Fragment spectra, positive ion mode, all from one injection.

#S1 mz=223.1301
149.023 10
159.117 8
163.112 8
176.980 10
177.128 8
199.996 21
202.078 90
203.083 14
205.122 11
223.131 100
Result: Best ion formula, uncertain: C11H20NaO3+. This ion alone may not settle the call. Much of the strong signal is not assigned to this ion. tR 7.9 min.

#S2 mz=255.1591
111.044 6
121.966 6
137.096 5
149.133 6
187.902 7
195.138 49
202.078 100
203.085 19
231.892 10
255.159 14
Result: Ion formula C14H23O4+; adduct and structure open. A better scan would help confirm this. Much of the strong signal is not assigned to this ion. tR 7.9 min.

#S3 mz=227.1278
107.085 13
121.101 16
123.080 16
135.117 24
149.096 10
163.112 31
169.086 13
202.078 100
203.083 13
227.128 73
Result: Likely formula C12H18O4 ([M+H]+, ion C12H19O4+). tR 7.9 min.

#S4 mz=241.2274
61.040 8
69.070 8 C5H9+ loss of C9H20N2O
73.040 60 C2H5N2O+ loss of C12H24
83.086 6 C6H11+ loss of C8H18N2O
135.117 5
163.112 4
202.078 45
203.085 8
227.127 4
241.227 100 C14H29N2O+ (precursor)
Result: Best ion formula, uncertain: C14H29N2O+. tR 8.0 min.

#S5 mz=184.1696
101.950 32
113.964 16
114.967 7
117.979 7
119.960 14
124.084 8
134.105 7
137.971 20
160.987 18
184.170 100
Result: Best ion formula, uncertain: C11H22NO+. A better scan would help confirm this. tR 8.0 min.

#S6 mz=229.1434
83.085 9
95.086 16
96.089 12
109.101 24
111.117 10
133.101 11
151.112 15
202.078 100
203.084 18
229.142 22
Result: Best ion formula, uncertain: C12H21O4+. Much of the strong signal is not assigned to this ion. tR 8.0 min.

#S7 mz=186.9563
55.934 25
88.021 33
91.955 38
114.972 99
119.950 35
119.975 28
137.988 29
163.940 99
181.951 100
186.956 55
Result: Reads as inorganic or metal-containing ion. tR 8.1 min.

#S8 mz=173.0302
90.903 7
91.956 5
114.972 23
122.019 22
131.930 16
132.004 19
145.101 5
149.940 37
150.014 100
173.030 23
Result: Reads as inorganic or metal-containing ion. tR 8.1 min.

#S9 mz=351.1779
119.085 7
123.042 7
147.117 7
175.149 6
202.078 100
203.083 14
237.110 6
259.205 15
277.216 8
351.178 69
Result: Best ion formula, uncertain: C17H28NaO6+. The call may need more than this one scan. tR 8.1 min.

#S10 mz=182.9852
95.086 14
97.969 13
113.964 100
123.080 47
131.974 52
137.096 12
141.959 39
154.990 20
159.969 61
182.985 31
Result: Reads as inorganic or metal-containing ion. A better scan would help confirm this. tR 8.2 min.

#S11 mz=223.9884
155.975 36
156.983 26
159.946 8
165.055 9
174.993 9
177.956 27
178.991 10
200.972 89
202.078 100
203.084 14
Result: Reads as metal adduct ion. tR 8.2 min.

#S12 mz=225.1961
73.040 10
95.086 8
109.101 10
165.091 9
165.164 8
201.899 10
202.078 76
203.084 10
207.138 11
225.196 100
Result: Best ion formula, uncertain: C13H25N2O+. tR 8.2 min.

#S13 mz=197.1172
107.086 16 C8H11+ loss of C3H6O3
109.101 13 C8H13+ loss of C3H4O3
119.085 9 C9H11+ loss of C2H6O3
123.081 13 C8H11O+ loss of C3H6O2
133.101 13 C10H13+ loss of CH2O2 + H2O
135.117 21 C10H15+ loss of CH2O3
137.096 17 C9H13O+ loss of C2H4O2
151.112 9 C10H15O+ loss of CH2O2
179.107 75 C11H15O2+ loss of H2O
197.117 100 C11H17O3+ (precursor)
Result: Tentatively Loliolide, CC1(C)CC(O)CC2(C)OC(=O)C=C12 or a related isomer (C11H16O3, [M+H]+). tR 8.2 min.
Candidates for C11H16O3 [M+H]+, with the chance of each: Loliolide, CC1(C)CC(O)CC2(C)OC(=O)C=C12 (0.39); not listed (0.61)

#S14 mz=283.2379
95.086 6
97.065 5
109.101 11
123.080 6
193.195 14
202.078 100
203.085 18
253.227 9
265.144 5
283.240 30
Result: Small ions: 123.080 C8H11O+, 109.101 C8H13+, 95.086 C7H11+. tR 8.2 min.

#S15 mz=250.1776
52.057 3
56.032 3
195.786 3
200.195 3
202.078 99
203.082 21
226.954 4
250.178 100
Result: Ion formula C13H25NNaO2+; adduct and structure open. This ion alone may not settle the call. tR 8.3 min.

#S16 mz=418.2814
85.101 2
113.096 3
136.062 100 C5H6N5+
155.107 2
202.078 11
418.282 71 C22H36N5O3+ (precursor)
Result: Best ion formula, uncertain: C22H36N5O3+. tR 8.3 min.
Candidates for C22H35N5O3 [M+H]+, with the chance of each: CCCCCCCCCCCC(=O)Nc1ncnc2c1ncn2C1CCC(CO)O1 (0.18); COC(=O)CCCCCCCCCCCCCCC(=O)Nc1ncnc2nc[nH]c12 (in silico) (0.07); O=C(O)CCCCCCCCCCCCCCCC(=O)Nc1ncnc2nc[nH]c12 (in silico) (0.04); not listed (0.71)

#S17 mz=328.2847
109.101 3
142.159 2
154.123 20 C9H16NO+ loss of C10H22O2
186.149 100 C10H20NO2+ loss of C9H18O
202.078 21
203.086 4
328.285 12 C19H38NO3+ (precursor)
Result: Best ion formula, uncertain: C19H38NO3+. tR 8.3 min.

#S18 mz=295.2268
69.070 8 C5H9+
71.085 11 C5H11+
81.070 9 C6H9+
99.080 12 C6H11O+ loss of C12H20O2
151.112 10 C10H15O+ loss of C8H16O2
202.078 65
203.085 11
237.110 8
277.216 53 C18H29O2+ loss of H2O
295.227 100 C18H31O3+ (precursor)
Result: Likely formula C18H30O3 ([M+H]+, ion C18H31O3+). tR 8.3 min.

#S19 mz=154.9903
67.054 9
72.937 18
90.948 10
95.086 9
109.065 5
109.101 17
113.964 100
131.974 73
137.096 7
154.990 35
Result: Reads as iron adduct ion (FeC4H7N2O+). tR 8.3 min.

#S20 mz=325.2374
81.070 26 C6H9+
85.101 22 C6H13+
113.096 35 C7H13O+
125.096 33 C8H13O+
141.127 71 C9H17O+ loss of C10H16O3
155.107 89 C9H15O2+ loss of C10H18O2
202.078 73
223.206 52 C15H27O+ loss of C4H6O3
251.201 27 C16H27O2+ loss of C3H6O2
325.237 100 C19H33O4+ (precursor)
Result: Best ion formula, uncertain: C19H33O4+. tR 8.4 min.

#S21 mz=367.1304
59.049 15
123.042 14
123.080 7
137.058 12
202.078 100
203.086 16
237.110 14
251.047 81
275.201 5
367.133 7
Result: Small ions: 123.080 C8H11O+, 59.049 C3H7O+. Formula candidates: C23H20NaO3+, score 0.16. tR 8.4 min.

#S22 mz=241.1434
73.040 44
111.044 68 C6H7O2+ loss of C7H14O2
153.127 55 C10H17O+ loss of C3H4O3
163.112 51 C11H15O+ loss of C2H6O3
181.122 84 C11H17O2+ loss of C2H4O2
191.107 83 C12H15O2+ loss of CH6O2
198.222 35
202.078 100
209.117 28 C12H17O3+ loss of CH4O
227.128 88 C12H19O4+ loss of CH2
Result: Ion formula C13H21O4+; adduct and structure open. tR 8.4 min.
Candidates for C13H20O4 [M+H]+, with the chance of each: methyl 7-(3-hydroxy-5-oxocyclopenten-1-yl)heptanoate, COC(=O)CCCCCCC1=CC(O)CC1=O (0.09); methyl 7-(2,5-dioxocyclopentyl)heptanoate, COC(=O)CCCCCCC1C(=O)CCC1=O (0.09); methyl 7-(2-methyl-5-oxo-2H-furan-4-yl)heptanoate, COC(=O)CCCCCCC1=CC(C)OC1=O (0.04); methyl 7-(4-hydroxy-5-oxocyclopenten-1-yl)heptanoate, COC(=O)CCCCCCC1=CCC(O)C1=O (0.04); not listed (0.74)

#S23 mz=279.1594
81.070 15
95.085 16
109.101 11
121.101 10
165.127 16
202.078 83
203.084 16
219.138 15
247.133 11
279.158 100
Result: Best ion formula, uncertain: C16H23O4+. tR 8.5 min.

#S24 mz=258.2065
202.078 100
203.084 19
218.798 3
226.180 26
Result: Ion formula C14H28NO3+; adduct and structure open. A better scan would help confirm this. Much of the strong signal is not assigned to this ion. tR 8.5 min.

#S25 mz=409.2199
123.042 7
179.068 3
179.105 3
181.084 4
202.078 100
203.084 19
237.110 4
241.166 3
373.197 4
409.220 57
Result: Best ion formula, uncertain: C20H34NaO7+. The call may need more than this one scan. tR 8.5 min.

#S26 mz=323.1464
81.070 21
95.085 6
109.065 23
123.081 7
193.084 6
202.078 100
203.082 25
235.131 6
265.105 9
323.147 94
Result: Best ion formula, uncertain: C15H24NaO6+. tR 8.5 min.

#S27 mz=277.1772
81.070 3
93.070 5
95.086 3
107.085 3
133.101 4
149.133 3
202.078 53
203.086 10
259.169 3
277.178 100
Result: Ion formula C15H26NaO3+; adduct and structure open. This ion alone may not settle the call. tR 8.6 min.

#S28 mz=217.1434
83.086 13 C6H11+ loss of C5H10O4
97.101 52 C7H13+ loss of C4H8O4
107.086 19 C8H11+ loss of C3H10O4
125.096 94 C8H13O+ loss of C3H8O3
135.081 16 C9H11O+ loss of C2H10O3
153.091 13 C9H13O2+ loss of C2H8O2
157.122 12 C9H17O2+ loss of C2H4O2
202.078 86
203.084 16
203.128 100 C10H19O4+ loss of CH2
Result: Tentatively 10-Methoxy-10-oxodecanoic acid, COC(=O)CCCCCCCCC(=O)O or a related isomer (C11H20O4, [M+H]+). tR 8.6 min.
Candidates for C11H20O4 [M+H]+, with the chance of each: Dimethyl azelate, COC(=O)CCCCCCCC(=O)OC (0.25); 10-Methoxy-10-oxodecanoic acid, COC(=O)CCCCCCCCC(=O)O (0.14); Undecanedioic acid, O=C(O)CCCCCCCCCC(=O)O (0.07); not listed (0.54)

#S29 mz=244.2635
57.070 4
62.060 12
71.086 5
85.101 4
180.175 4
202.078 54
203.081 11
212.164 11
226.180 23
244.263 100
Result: Best ion formula, uncertain: C15H34NO+. The call may need more than this one scan. tR 8.6 min.

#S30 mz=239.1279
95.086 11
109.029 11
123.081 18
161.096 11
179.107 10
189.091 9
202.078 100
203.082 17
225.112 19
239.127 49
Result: Likely formula C13H18O4 ([M+H]+, ion C13H19O4+). tR 8.6 min.

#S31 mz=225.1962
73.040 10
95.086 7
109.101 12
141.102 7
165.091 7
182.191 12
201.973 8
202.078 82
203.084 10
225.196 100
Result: Best ion formula, uncertain: C13H25N2O+. tR 8.6 min.

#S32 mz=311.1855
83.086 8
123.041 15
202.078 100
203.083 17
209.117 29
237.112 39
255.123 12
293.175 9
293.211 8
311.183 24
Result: Ion formula C17H27O5+; adduct and structure open. A better scan would help confirm this. tR 8.6 min.

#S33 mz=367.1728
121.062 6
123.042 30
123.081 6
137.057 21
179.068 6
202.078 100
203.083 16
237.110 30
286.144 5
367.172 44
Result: Best ion formula, uncertain: C17H28NaO7+. A better scan would help confirm this. tR 8.6 min.

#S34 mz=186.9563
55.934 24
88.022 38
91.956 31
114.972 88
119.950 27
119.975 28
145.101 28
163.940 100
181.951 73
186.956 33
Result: Reads as inorganic or metal-containing ion. tR 8.6 min.

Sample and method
Listed for the study as a whole: Synechococcus, environmental samples
MS platform: Orbitrap Exploris 480
Study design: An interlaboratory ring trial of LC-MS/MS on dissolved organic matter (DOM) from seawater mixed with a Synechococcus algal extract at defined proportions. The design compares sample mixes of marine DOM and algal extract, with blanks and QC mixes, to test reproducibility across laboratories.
Material: algal extract only
Method: Pos mode, MS2, Orbitrap Exploris 480, C18
Study: DOM Interlab Ring Trial LCMS - Lab 26
